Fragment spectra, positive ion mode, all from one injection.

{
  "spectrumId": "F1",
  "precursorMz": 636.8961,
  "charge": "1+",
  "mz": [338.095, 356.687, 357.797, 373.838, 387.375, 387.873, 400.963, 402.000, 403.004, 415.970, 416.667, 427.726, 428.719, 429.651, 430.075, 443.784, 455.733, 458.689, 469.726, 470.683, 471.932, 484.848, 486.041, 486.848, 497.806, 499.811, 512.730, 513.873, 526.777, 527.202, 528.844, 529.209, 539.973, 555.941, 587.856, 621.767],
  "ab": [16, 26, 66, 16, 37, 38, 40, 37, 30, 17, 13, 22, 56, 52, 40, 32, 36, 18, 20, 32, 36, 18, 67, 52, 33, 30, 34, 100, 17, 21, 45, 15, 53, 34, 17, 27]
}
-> Likely inorganic or metal-containing ion. RT = 45.4 min

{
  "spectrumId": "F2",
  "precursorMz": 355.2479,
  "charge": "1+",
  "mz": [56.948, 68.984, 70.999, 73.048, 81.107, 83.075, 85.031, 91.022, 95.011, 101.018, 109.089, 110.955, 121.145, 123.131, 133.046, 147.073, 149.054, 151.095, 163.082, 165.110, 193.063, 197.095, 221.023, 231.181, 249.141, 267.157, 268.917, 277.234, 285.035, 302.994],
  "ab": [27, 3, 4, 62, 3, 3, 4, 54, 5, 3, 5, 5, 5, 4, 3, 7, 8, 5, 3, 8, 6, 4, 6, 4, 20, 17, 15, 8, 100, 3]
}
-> Ion formula probably C20H35O5+. This ion alone may not settle the call. Much of the strong signal is not assigned to this ion. RT = 45.3 min

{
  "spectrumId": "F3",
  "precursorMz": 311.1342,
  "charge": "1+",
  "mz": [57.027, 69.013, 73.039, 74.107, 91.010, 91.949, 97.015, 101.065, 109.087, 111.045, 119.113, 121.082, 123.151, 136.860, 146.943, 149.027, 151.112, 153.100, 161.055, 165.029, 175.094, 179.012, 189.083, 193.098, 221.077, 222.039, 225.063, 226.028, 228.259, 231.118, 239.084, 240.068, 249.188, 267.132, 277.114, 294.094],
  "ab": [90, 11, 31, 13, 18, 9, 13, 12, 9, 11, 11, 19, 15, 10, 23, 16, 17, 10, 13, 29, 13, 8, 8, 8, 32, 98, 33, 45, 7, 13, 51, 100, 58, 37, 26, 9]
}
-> Likely siloxane background ion. A better scan would help confirm this. RT = 45.3 min

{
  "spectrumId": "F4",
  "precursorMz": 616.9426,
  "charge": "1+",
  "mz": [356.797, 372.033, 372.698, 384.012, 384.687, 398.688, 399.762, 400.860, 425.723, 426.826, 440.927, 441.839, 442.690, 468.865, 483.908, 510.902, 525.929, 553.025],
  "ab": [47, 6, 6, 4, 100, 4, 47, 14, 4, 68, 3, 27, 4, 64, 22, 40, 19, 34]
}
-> Likely inorganic or metal-containing ion. RT = 45.3 min

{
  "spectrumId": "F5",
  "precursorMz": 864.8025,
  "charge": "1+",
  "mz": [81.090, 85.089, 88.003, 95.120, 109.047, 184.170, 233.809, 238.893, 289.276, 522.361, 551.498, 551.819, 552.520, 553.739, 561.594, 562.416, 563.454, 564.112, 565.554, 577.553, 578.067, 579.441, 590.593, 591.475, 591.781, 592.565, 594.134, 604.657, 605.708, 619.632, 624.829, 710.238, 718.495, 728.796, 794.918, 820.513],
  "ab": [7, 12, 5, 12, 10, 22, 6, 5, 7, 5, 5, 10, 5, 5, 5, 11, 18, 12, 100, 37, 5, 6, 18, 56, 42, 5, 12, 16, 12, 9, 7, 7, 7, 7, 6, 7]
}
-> Ion formula probably C54H106NO6+. RT = 45.3 min

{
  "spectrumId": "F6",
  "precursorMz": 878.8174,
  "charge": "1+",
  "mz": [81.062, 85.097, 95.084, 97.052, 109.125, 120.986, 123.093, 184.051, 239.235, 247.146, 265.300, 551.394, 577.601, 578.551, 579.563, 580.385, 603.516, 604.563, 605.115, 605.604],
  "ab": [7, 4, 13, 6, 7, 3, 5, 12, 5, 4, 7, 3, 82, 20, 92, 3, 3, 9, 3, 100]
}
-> Ion formula probably C55H108NO6+. A better scan would help confirm this. RT = 45.3 min

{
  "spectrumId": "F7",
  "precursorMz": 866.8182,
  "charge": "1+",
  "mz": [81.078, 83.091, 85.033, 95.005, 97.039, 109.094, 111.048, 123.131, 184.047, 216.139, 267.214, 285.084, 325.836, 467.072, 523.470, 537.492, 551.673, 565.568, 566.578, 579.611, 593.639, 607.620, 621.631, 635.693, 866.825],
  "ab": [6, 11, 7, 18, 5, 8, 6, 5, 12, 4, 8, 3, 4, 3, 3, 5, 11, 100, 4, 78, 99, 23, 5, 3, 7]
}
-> Ion formula probably C54H108NO6+. RT = 45.3 min

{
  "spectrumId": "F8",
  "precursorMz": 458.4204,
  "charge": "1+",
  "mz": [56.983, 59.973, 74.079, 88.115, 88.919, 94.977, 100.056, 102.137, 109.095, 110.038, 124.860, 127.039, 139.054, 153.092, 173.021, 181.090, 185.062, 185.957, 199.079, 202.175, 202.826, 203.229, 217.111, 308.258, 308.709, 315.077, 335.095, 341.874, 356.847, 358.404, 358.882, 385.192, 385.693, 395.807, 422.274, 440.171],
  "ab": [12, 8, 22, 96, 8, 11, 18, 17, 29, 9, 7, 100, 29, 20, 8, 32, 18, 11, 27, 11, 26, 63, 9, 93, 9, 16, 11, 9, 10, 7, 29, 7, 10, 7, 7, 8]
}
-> Ion formula probably C27H56NO4+. Much of the strong signal is not assigned to this ion. RT = 45.3 min

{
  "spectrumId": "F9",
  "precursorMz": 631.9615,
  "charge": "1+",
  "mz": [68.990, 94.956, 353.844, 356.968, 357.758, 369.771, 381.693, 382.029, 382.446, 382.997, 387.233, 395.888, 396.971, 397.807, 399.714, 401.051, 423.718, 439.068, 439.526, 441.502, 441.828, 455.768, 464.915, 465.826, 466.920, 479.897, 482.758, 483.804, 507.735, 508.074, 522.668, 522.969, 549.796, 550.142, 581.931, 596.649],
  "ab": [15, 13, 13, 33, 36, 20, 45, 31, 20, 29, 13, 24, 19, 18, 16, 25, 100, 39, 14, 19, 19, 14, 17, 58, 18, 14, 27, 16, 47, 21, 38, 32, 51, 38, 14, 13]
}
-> Likely inorganic or metal-containing ion. RT = 45.3 min

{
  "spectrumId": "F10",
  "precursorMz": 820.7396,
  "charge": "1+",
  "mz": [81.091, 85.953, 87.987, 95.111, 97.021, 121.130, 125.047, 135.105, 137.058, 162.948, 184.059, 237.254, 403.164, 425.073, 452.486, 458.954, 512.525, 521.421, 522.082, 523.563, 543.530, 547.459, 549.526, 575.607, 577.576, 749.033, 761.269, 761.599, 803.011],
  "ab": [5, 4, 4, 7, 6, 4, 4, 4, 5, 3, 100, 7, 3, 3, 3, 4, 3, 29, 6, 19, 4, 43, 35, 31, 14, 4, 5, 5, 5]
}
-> Ion formula probably C51H98NO6+. RT = 45.3 min.
Peak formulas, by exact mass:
547.459 = C34H61NO4+•
184.059 = C8H10NO4+

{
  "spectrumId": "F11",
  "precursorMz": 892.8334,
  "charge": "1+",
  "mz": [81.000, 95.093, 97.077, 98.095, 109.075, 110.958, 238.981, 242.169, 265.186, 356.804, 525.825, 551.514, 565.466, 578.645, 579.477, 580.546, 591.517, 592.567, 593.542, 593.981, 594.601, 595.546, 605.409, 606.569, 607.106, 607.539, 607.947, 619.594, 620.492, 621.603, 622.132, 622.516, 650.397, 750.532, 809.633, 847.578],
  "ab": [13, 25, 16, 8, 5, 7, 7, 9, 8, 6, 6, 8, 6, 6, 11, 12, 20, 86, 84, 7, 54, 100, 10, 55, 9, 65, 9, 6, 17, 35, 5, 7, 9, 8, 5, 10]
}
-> Ion formula probably C56H110NO6+. RT = 45.3 min

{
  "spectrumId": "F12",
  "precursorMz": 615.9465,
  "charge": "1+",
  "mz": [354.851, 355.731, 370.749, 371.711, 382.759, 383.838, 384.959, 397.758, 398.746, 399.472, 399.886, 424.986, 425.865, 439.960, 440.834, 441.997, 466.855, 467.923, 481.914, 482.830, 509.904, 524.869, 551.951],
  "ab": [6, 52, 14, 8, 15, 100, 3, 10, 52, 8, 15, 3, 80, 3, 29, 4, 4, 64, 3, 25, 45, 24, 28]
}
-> Likely inorganic or metal-containing ion. RT = 45.3 min

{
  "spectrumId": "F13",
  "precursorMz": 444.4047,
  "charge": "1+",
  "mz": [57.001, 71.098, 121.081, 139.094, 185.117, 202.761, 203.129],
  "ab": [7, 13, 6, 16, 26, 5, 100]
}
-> Ion C26H54NO4+, likely [M+NH4]+ of C26H50O4; structure open. RT = 45.3 min

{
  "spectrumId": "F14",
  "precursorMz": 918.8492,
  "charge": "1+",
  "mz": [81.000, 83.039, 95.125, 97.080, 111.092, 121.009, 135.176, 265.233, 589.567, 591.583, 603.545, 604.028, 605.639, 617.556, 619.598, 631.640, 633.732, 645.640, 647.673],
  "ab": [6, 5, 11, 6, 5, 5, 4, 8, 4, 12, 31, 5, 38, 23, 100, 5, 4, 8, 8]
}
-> Ion formula probably C58H112NO6+. RT = 45.4 min

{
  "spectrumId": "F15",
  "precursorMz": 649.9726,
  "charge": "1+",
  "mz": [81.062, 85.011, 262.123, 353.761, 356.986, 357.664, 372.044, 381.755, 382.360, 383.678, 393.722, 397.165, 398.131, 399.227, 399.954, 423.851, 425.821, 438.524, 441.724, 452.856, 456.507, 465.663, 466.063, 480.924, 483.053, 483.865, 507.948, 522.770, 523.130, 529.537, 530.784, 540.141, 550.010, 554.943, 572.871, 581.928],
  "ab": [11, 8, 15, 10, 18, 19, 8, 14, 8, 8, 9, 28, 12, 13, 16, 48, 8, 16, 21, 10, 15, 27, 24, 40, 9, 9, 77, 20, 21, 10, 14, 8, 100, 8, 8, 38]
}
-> Likely inorganic or metal-containing ion. RT = 45.3 min

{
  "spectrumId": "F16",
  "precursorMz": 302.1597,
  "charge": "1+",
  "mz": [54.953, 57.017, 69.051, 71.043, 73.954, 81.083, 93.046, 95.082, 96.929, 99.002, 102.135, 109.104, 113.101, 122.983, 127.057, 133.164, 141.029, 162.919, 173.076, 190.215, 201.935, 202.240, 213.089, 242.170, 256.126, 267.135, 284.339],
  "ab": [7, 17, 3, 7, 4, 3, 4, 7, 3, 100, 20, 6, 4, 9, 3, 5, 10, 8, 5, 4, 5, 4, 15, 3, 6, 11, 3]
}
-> Ion formula C14H24NO6+; adduct and structure open. A better scan would help confirm this. Much of the strong signal is not assigned to this ion. RT = 45.3 min

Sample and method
Organism or sample type: Homo sapiens
Instrument: Orbitrap Eclipse
Method: MS/MS in quadrupole linear ion trap
Material: plasma (NIST SRM 1950 reference material)
Study: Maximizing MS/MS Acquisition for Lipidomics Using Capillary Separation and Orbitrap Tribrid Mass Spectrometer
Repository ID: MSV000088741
